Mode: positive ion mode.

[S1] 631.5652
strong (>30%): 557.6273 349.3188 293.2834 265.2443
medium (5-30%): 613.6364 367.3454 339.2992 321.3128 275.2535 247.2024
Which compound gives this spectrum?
Best ion formula, uncertain: C41H75O4+. Elutes at 4306 s.

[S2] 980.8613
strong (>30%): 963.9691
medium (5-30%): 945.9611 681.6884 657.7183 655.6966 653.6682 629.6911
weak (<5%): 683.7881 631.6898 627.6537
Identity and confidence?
Best ion formula, uncertain: C63H114NO6+. Much of the strong signal is not assigned to this ion. Elutes at 4291 s.

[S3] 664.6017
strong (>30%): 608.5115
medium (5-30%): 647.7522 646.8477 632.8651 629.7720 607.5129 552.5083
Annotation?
Likely inorganic or metal-containing ion. Elutes at 4303 s.

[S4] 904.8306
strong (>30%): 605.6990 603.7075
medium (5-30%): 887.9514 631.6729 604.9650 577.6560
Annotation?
Best ion formula, uncertain: C57H110NO6+. Elutes at 4301 s.
Peaks:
m/z 631.6729 C44H87O+
m/z 605.6990 C43H89+

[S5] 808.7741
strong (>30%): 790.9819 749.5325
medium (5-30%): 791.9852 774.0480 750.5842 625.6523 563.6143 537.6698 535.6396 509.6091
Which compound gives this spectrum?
Best ion formula, uncertain: C51H102NO5+. Much of the strong signal is not assigned to this ion. Elutes at 4295 s.

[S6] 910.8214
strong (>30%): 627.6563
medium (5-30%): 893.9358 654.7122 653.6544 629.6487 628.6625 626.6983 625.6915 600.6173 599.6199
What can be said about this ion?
Best ion formula, uncertain: C59H108NO5+. A better scan would help confirm this. Elutes at 4299 s.

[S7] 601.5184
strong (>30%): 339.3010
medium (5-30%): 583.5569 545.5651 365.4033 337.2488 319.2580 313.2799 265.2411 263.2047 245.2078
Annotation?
Best ion formula, uncertain: C39H69O4+. A better scan would help confirm this. Much of the strong signal is not assigned to this ion. Elutes at 4295 s.

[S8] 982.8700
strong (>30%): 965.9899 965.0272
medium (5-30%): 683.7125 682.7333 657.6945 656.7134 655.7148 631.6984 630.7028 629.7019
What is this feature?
Best ion formula, uncertain: C63H114NO6+. The selected precursor is its M+2 isotope peak. Elutes at 4296 s.

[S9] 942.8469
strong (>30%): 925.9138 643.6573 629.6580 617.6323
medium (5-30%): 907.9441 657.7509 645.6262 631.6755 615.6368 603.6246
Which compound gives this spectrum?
Best ion formula, uncertain: C60H112NO6+. Elutes at 4294 s.

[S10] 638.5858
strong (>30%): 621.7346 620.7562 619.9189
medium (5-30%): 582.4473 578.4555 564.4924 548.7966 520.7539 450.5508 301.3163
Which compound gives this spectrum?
Likely inorganic or metal-containing ion. Elutes at 4298 s.

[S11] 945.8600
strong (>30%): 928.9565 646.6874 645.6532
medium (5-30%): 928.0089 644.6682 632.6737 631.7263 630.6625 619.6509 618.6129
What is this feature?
Best ion formula, uncertain: C59H113N2O6+. This ion alone may not settle the call. Elutes at 4300 s.

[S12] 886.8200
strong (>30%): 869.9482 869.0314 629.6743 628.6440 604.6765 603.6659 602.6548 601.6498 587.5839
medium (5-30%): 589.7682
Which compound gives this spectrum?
Best ion formula, uncertain: C57H108NO5+. This ion alone may not settle the call. Elutes at 4299 s.

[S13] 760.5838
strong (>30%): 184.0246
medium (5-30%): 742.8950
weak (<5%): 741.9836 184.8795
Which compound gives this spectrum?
A weak lead: PC 34:1, C42H82NO8P, [M+H]+. A better scan would help confirm this. Elutes at 4293 s.
Peaks:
m/z 184.0246 C7H6NO5+

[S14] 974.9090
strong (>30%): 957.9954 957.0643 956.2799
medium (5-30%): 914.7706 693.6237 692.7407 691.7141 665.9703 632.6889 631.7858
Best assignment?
Best ion formula, uncertain: C62H120NO6+. Elutes at 4308 s.

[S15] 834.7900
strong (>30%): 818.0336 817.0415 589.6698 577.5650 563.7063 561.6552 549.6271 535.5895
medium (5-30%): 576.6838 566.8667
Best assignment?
Best ion formula, uncertain: C53H104NO5+. A better scan would help confirm this. Elutes at 4292 s.

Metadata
Sample origin: Homo sapiens
Instrument: LTQ Orbitrap Velos
Preparation in this study: MPLEx chloroform/methanol extraction of cells; lipid (organic) phase dried and analysed by reversed-phase LC-MS/MS on LTQ Orbitrap Velos, positive mode, HSS T3 column.
Study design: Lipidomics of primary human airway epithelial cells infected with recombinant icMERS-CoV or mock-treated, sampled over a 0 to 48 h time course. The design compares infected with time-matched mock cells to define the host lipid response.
Sample metadata: method: lipidomics, positive mode, LC-MS/MS, LTQ Orbitrap Velos; time: 36 h; material: primary human airway epithelial cells; extract: MPLEx chloroform/methanol, lipid phase; treatment: icMERS-CoV infection
Dataset: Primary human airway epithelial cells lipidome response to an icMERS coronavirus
